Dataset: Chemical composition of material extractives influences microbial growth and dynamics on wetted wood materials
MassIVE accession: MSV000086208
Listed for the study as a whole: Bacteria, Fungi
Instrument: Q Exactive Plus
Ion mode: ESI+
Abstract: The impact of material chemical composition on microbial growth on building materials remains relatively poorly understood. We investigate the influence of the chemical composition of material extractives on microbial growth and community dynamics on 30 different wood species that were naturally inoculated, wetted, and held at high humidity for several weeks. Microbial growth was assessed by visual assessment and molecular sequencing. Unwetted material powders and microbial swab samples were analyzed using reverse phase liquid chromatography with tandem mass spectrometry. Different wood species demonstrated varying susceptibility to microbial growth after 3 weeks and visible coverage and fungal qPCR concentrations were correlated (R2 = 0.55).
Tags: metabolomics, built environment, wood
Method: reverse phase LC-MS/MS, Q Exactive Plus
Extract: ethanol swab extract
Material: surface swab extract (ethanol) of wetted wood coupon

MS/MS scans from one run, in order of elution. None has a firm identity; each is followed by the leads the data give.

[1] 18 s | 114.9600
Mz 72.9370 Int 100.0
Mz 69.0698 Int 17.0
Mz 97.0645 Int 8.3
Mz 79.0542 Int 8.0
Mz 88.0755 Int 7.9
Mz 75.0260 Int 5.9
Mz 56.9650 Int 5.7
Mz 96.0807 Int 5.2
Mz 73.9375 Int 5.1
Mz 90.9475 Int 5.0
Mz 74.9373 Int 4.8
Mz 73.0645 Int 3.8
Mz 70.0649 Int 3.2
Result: Not annotated.

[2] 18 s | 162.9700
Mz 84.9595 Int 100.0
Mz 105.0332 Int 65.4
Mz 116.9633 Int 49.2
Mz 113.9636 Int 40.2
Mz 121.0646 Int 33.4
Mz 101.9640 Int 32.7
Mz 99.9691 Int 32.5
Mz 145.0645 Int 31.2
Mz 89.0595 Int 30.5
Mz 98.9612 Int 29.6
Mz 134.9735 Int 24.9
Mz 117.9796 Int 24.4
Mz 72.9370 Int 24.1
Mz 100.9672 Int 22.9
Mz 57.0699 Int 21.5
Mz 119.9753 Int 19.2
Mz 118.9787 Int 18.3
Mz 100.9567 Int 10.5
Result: Mass differences fit CO to 134.9735, CO2 to 118.9787, CH2O2 to 116.9633.

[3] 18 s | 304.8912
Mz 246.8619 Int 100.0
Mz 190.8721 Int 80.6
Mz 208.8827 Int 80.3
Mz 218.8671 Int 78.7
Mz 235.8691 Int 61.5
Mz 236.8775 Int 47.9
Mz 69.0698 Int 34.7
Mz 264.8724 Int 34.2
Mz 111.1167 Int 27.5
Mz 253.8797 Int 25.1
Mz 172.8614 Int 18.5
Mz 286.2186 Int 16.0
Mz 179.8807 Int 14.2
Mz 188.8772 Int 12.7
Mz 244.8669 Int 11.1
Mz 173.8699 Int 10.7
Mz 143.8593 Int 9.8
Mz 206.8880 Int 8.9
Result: Likely inorganic or metal-containing ion. Estimated probability 0.80.
